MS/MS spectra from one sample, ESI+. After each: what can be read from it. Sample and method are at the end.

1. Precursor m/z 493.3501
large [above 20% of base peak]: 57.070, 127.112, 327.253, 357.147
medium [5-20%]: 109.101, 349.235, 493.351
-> Ion formula probably C27H50NaO6+. RT 1398 s.
Fragment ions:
493.351: C27H50NaO6+ precursor
349.235: C19H34NaO4+
327.253: C19H35O4+
127.112: C8H15O+
109.101: C8H13+
57.070: C4H9+

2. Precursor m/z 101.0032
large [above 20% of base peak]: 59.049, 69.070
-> Composition C2H6NaOS+; not identified further. This ion alone may not settle the call. RT 1396 s.

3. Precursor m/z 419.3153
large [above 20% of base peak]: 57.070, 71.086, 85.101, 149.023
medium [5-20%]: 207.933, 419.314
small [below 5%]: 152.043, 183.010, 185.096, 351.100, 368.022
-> Tentative formulas, best first: C26H43O4+, score 0.87. The first would be C26H42O4 as [M+H]+. Under C26H43O4+: peaks explained: 149.023 C8H5O3+, 85.101 C6H13+, 71.086 C5H11+, 57.070 C4H9+. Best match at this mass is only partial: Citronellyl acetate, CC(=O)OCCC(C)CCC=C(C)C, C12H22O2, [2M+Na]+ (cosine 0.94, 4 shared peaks). RT 1391 s.

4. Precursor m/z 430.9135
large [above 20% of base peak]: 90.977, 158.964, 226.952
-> Likely salt cluster ion: C6H6O12Na7+. RT 1393 s.

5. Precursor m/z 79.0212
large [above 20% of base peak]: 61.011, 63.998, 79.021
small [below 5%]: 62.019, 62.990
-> [M+H]+ of C2H6OS: Dimethyl sulfoxide, C[S+](C)[O-]. RT 1388 s.
Fragment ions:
79.021: C2H7OS+ precursor
61.011: C2H5S+
Structure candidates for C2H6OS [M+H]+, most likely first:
Dimethyl sulfoxide, C[S+](C)[O-], p=0.90
not listed, p=0.10

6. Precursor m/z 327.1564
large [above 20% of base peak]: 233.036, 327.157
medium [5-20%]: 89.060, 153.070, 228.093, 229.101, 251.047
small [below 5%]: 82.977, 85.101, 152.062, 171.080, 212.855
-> Ion formula probably C18H24NaO4+. This scan alone may not settle the call. RT 1388 s.

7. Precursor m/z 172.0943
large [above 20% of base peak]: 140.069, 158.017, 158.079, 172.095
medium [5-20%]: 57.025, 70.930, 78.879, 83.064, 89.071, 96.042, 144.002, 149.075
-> Likely magnesium adduct ion: MgC7H16O3+. RT 1386 s.

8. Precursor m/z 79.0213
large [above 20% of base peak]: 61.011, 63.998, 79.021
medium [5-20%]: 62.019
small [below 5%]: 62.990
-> [M+H]+ of C2H6OS: Dimethyl sulfoxide, C[S+](C)[O-]. RT 1399 s.
Fragment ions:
79.021: C2H7OS+ precursor
61.011: C2H5S+
Structure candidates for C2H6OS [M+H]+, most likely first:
Dimethyl sulfoxide, C[S+](C)[O-], p=0.90
not listed, p=0.10

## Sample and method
Mass spectrometer: Q Exactive HF
Material: river surface water
Extract: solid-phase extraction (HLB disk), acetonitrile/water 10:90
Method: LC-HRMS Q Exactive HF, positive mode
Setting: river, Luxembourg monitoring
Study: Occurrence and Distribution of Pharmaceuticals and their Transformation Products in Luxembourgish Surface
